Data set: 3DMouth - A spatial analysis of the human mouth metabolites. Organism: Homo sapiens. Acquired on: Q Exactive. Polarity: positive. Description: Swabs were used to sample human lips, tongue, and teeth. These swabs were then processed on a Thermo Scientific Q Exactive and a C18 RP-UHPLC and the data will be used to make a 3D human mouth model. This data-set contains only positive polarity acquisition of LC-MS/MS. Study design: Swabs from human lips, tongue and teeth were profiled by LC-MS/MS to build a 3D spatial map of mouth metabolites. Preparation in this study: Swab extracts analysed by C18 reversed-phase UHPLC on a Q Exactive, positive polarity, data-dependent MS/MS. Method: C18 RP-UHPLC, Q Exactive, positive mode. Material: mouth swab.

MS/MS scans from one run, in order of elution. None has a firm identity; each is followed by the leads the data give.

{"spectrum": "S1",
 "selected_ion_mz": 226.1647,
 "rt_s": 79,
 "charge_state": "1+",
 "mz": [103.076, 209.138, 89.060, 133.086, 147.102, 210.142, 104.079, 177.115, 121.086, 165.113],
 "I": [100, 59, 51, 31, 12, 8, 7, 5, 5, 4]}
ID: Likely COCCOCCOCCOCCO (C9H20O5, [M+NH4]+). Likely class: Organooxygen compounds. (p = 0.81).
Peak assignments: m/z 89.060 C4H9O2+ (C5H15NO3 lost); m/z 103.076 C5H11O2+ (*CCOCCOC); m/z 121.086 C5H13O3+ (C4H11NO2 lost); m/z 147.102 C7H15O3+ (*CCOCCOCCOC); m/z 165.113 C7H17O4+ (C2H7NO lost); m/z 209.138 C9H21O5+ (NH3 lost)
Chance of each structure for C9H20O5 [M+NH4]+: COCCOCCOCCOCCO 81%; other 19%

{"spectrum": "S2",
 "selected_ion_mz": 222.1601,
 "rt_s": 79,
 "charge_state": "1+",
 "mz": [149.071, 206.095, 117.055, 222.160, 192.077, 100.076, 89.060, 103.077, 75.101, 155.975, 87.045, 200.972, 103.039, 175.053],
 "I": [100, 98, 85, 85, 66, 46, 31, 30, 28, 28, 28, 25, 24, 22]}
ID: Likely formula C12H19N3O ([M+H]+, ion C12H20N3O+). Much of the strong signal is not assigned to this ion.

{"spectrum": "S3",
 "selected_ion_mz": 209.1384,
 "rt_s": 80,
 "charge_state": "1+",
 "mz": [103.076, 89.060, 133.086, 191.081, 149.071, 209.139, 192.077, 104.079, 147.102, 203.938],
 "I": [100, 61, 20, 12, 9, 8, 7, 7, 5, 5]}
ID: Likely COCCOCCOCCOCCO (C9H20O5, [M+H]+). Likely class: Organooxygen compounds. (p = 0.74).
Peak assignments: m/z 89.060 C4H9O2+ (C5H12O3 lost); m/z 103.076 C5H11O2+ (*CCOCCOC); m/z 147.102 C7H15O3+ (*CCOCCOCCOC); m/z 209.139 C9H21O5+ precursor
Chance of each structure for C9H20O5 [M+H]+: COCCOCCOCCOCCO 74%; other 26%

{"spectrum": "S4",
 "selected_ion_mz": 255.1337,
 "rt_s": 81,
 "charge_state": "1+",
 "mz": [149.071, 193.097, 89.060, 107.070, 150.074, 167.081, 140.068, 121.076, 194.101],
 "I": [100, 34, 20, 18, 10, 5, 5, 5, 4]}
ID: [M+H]+ of C12H18N2O4; a weak lead is Cc1ccc(NC(=O)OCCOCCO)cc1N or something close to it. (p = 0.51).
Peak assignments: m/z 89.060 C4H9O2+ (C8H10N2O2 lost); m/z 107.070 C4H11O3+ (C8H8N2O lost); m/z 121.076 C7H9N2+ (C5H10O4 lost); m/z 149.071 C8H9N2O+ (C4H10O3 lost); m/z 167.081 C8H11N2O2+ (C4H8O2 lost); m/z 193.097 C10H13N2O2+ (C2H6O2 lost)
Chance of each structure for C12H18N2O4 [M+H]+: Cc1ccc(NC(=O)OCCOCCO)cc1N 39%; Cc1ccc(N)cc1NC(=O)OCCOCCO 21%; Cc1c(N)cccc1NC(=O)OCCOCCO 15%; other 25%

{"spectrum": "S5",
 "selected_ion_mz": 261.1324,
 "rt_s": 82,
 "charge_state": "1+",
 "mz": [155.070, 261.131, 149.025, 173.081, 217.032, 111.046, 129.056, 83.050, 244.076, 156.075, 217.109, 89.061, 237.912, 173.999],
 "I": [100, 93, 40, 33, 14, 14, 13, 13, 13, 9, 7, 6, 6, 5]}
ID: Reads as magnesium adduct ion (MgC12H19N3O2+). (p = 0.65)

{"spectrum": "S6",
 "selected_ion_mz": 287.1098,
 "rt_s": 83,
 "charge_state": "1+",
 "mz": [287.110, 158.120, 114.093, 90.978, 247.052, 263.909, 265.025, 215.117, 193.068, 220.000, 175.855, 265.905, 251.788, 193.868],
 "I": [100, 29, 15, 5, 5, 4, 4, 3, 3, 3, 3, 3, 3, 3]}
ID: Reads as inorganic or metal-containing ion. This scan alone may not settle the call. (p = 0.73)

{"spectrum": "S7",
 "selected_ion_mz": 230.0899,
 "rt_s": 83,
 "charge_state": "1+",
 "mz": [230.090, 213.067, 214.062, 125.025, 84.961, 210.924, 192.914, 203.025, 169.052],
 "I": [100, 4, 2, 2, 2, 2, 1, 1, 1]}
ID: The ion is C10H13N3NaO2+. This ion alone may not settle the call.

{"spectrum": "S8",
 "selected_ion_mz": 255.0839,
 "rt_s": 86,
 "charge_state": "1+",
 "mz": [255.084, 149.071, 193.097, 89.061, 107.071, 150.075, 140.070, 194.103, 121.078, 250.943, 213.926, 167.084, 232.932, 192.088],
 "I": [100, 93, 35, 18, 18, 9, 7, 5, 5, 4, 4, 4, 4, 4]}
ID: Tentative composition C10H16NaO6+. This ion alone may not settle the call.

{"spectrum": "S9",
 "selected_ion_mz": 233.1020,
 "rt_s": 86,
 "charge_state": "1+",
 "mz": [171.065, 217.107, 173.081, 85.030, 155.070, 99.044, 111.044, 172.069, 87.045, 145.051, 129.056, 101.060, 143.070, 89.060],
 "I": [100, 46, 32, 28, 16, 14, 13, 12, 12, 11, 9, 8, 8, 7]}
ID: Tentative composition C10H17O6+. (p = 0.77).
Peak assignments: m/z 85.030 C4H5O2+ (C6H12O4 lost); m/z 87.045 C4H7O2+ (C6H10O4 lost); m/z 89.060 C4H9O2+ (C6H8O4 lost); m/z 99.044 C5H7O2+ (C5H10O4 lost); m/z 101.060 C5H9O2+ (C5H8O4 lost); m/z 111.044 C6H7O2+ (C4H10O4 lost); m/z 129.056 C6H9O3+ (C4H8O3 lost); m/z 143.070 C7H11O3+ (C3H6O3 lost); m/z 171.065 C8H11O4+ (C2H6O2 lost); m/z 173.081 C8H13O4+ (C2H4O2 lost)

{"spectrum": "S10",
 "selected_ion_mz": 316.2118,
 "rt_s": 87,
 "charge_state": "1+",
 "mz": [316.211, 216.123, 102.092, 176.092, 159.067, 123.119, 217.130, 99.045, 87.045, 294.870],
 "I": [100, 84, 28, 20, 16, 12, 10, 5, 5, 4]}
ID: [M+H]+ of C16H29NO5; best candidate, uncertain: COC(=O)CCC(=O)OCCN1C(C)(C)CC(O)CC1(C)C. (p = 0.63).
Peak assignments: m/z 87.045 C4H7O2+; m/z 99.045 C5H7O2+; m/z 102.092 C5H12NO+; m/z 176.092 C7H14NO4+ (C9H16O lost); m/z 216.123 C10H18NO4+ (C6H12O lost); m/z 316.211 C16H30NO5+ precursor
Chance of each structure for C16H29NO5 [M+H]+: COC(=O)CCC(=O)OCCN1C(C)(C)CC(O)CC1(C)C 63%; C=C(CC(=O)OC)OOCCN1C(C)(C)CC(O)CC1(C)C 6%; COC(=O)CCC(=O)OCCN1C(C)(C)CCC(O)C1(C)C 3%; other 28%

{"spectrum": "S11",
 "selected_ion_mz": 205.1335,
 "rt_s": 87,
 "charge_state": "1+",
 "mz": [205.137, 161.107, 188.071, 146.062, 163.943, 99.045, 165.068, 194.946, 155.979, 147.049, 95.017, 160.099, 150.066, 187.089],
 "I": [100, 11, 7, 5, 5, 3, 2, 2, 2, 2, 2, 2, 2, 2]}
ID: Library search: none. No formula scored well.

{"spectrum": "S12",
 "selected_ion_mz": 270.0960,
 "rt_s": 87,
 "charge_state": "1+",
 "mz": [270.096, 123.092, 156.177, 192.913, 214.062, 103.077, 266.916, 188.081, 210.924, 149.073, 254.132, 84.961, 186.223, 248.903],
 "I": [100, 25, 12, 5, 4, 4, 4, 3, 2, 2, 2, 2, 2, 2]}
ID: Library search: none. No formula scored well. Fragments with one fitting formula: 123.092 C7H11N2+, 103.077 C5H11O2+.

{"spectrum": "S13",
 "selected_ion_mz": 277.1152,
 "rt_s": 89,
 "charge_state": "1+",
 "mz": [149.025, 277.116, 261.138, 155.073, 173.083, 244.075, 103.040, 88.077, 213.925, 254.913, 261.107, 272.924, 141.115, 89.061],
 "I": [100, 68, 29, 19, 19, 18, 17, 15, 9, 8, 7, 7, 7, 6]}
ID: The ion is C12H18N2NaO4+. This ion alone may not settle the call.

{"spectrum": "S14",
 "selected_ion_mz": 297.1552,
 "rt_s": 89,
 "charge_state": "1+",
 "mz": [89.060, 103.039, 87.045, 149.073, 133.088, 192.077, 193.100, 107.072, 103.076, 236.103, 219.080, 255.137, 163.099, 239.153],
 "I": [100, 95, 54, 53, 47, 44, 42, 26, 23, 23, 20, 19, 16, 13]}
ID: Likely formula C12H24O8 ([M+H]+, ion C12H25O8+). (p = 0.82).
Peak assignments: m/z 87.045 C4H7O2+; m/z 89.060 C4H9O2+; m/z 103.039 C4H7O3+ (C8H18O5 lost); m/z 103.076 C5H11O2+ (C7H14O6 lost); m/z 107.072 C4H11O3+ (C8H14O5 lost)

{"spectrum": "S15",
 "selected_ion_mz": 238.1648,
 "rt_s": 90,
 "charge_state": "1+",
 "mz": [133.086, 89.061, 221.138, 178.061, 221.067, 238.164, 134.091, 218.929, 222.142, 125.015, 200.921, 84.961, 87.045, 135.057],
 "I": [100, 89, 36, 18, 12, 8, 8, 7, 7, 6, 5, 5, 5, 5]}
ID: [M+NH4]+ of C10H20O5; best candidate, uncertain: 15-Crown-5, C1COCCOCCOCCOCCO1. Likely class: Organooxygen compounds. (p = 0.59).
Peak assignments: m/z 87.045 C4H7O2+ (C6H17NO3 lost); m/z 89.061 C4H9O2+ (C6H15NO3 lost); m/z 221.138 C10H21O5+ (NH3 lost); m/z 238.164 C10H24NO5+ precursor
Chance of each structure: 15-Crown-5, C1COCCOCCOCCOCCO1 as [M+NH4]+ 59%; 2-[2-[2-[2-(2-aminoethoxy)ethoxy]ethoxy]ethoxy]ethanol, NCCOCCOCCOCCOCCO as [M+H]+ 5%; other 36%

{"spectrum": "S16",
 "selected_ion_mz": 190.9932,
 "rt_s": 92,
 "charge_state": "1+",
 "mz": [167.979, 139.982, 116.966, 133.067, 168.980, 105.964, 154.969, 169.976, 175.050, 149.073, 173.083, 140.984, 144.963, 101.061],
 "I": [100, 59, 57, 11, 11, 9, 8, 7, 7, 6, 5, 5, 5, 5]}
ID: Reads as inorganic or metal-containing ion. (p = 0.80)

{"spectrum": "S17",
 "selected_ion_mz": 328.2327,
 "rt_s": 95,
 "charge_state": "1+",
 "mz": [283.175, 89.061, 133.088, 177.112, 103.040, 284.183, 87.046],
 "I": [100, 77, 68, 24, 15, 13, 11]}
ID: [M+NH4]+ of C14H30O7; best candidate, uncertain: CCOCCOCCOCCOCCOCCOCCO. Likely class: Organooxygen compounds. (p = 0.61).
Peak assignments: m/z 87.046 C4H7O2+; m/z 89.061 C4H9O2+; m/z 103.040 C4H7O3+; m/z 177.112 C8H17O4+ (C6H17NO3 lost); m/z 283.175 C12H27O7+ (C2H7N lost)
Chance of each structure for C14H30O7 [M+NH4]+: CCOCCOCCOCCOCCOCCOCCO 61%; other 39%

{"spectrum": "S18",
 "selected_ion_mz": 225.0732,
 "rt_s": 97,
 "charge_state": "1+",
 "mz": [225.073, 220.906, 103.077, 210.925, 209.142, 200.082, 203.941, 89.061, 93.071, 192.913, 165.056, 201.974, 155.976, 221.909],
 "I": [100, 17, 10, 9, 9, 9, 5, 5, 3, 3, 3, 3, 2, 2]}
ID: The ion is C9H14NaO5+. This ion alone may not settle the call.

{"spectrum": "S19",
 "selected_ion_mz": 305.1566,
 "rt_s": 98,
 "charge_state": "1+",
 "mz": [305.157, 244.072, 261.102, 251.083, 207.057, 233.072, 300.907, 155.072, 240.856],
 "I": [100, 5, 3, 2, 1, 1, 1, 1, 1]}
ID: Tentative composition C12H26NaO7+. This scan alone may not settle the call.

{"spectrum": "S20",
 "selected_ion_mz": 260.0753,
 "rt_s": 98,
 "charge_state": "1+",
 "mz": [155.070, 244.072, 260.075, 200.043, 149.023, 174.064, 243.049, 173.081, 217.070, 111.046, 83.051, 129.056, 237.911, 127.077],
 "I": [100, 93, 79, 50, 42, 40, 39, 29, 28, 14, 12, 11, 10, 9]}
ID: Likely formula C9H11N5O3 ([M+Na]+, ion C9H11N5NaO3+). This scan alone may not settle the call. (p = 0.71).
Peak assignments: m/z 83.051 C5H7O+ (C4H4N5NaO2 lost); m/z 111.046 C6H7O2+ (C3H4N5NaO lost); m/z 129.056 C6H9O3+ (C3H2N5Na lost); m/z 200.043 C8H7N3NaO2+ (CH4N2O lost); m/z 217.070 C8H10N4NaO2+ (HNCO lost); m/z 243.049 C9H8N4NaO3+ (NH3 lost); m/z 260.075 C9H11N5NaO3+ precursor

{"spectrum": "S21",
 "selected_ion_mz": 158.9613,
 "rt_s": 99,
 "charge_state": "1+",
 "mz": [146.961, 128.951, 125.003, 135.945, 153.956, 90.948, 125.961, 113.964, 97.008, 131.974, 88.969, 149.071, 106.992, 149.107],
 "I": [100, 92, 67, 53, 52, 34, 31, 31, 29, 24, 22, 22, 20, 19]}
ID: Reads as inorganic or metal-containing ion. (p = 0.80)

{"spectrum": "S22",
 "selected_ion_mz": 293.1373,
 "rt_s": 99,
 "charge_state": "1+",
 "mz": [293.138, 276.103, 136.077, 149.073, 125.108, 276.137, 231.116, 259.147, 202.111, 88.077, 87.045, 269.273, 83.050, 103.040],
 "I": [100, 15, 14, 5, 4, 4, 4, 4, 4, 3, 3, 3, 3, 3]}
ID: Likely formula C15H18N4O ([M+Na]+, ion C15H18N4NaO+). This ion alone may not settle the call. (p = 0.71).
Peak assignments: m/z 83.050 C5H7O+; m/z 88.077 C4H10NO+; m/z 125.108 C7H13N2+ (C8H5N2NaO lost); m/z 136.077 C8H10NO+ (C7H8N3Na lost); m/z 149.073 C8H9N2O+ (C7H9N2Na lost); m/z 293.138 C15H18N4NaO+ precursor

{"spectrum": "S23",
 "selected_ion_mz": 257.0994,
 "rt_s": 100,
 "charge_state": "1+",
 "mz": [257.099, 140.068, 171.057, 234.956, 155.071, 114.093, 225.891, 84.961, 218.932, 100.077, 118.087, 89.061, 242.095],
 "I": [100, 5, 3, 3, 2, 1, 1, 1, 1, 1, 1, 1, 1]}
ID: The ion is C10H18NaO6+. This ion alone may not settle the call.

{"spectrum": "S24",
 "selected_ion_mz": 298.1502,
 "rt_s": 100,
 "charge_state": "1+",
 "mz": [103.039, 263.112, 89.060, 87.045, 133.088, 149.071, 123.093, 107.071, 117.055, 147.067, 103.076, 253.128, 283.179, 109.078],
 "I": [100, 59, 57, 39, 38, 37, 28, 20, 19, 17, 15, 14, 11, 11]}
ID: Likely formula C11H20O8 ([M+NH4]+, ion C11H24NO8+). This ion alone may not settle the call. (p = 0.74).
Peak assignments: m/z 87.045 C4H7O2+; m/z 89.060 C4H9O2+; m/z 103.039 C4H7O3+ (C7H17NO5 lost); m/z 103.076 C5H11O2+ (C6H13NO6 lost); m/z 107.071 C4H11O3+ (C7H13NO5 lost); m/z 117.055 C5H9O3+ (C6H15NO5 lost); m/z 253.128 C10H21O7+ (CH3NO lost); m/z 263.112 C11H19O7+ (H2O + NH3 lost)

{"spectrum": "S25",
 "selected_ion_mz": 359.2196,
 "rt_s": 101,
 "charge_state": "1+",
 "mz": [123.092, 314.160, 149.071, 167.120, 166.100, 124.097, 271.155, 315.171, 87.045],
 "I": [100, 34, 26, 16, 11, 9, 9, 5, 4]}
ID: Tentative composition C18H27N6O2+. (p = 0.65).
Peak assignments: m/z 87.045 C4H7O2+; m/z 123.092 C7H11N2+; m/z 149.071 C8H9N2O+; m/z 271.155 C15H19N4O+ (C3H8N2O lost); m/z 314.160 C16H20N5O2+ (C2H7N lost)

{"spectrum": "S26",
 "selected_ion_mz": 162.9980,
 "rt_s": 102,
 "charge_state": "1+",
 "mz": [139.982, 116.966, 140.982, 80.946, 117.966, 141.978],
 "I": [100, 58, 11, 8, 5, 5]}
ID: Reads as inorganic or metal-containing ion. (p = 0.80)

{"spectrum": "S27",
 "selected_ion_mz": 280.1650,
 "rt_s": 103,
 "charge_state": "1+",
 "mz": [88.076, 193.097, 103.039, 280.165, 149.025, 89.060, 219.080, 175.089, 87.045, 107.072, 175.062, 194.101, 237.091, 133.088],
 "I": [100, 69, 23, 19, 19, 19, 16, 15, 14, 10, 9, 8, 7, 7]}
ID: Tentative composition C14H22N3O3+. (p = 0.52).
Peak assignments: m/z 87.045 C4H7O2+ (C10H15N3O lost); m/z 88.076 C4H10NO+ (C10H12N2O2 lost); m/z 103.039 C4H7O3+ (C10H15N3 lost); m/z 107.072 C4H11O3+ (C10H11N3 lost); m/z 193.097 C10H13N2O2+ (C4H9NO lost); m/z 280.165 C14H22N3O3+ precursor

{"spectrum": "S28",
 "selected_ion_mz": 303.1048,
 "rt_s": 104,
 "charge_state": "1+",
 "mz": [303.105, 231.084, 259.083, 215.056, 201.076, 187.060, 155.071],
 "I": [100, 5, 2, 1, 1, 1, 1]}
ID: Likely formula C11H20O8 ([M+Na]+, ion C11H20NaO8+). (p = 0.81).
Peak assignments: m/z 187.060 C8H11O5+ (C3H9NaO3 lost); m/z 215.056 C9H11O6+ (C2H9NaO2 lost); m/z 231.084 C8H16NaO6+ (C3H4O2 lost); m/z 303.105 C11H20NaO8+ precursor

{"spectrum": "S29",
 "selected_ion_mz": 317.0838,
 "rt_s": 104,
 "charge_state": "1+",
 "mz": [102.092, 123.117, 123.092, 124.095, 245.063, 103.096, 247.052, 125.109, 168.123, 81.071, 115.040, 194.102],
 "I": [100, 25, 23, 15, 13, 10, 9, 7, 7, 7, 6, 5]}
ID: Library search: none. No formula scored well. Fragments with one fitting formula: 125.109 C7H13N2+, 123.092 C7H11N2+, 81.071 C6H9+.
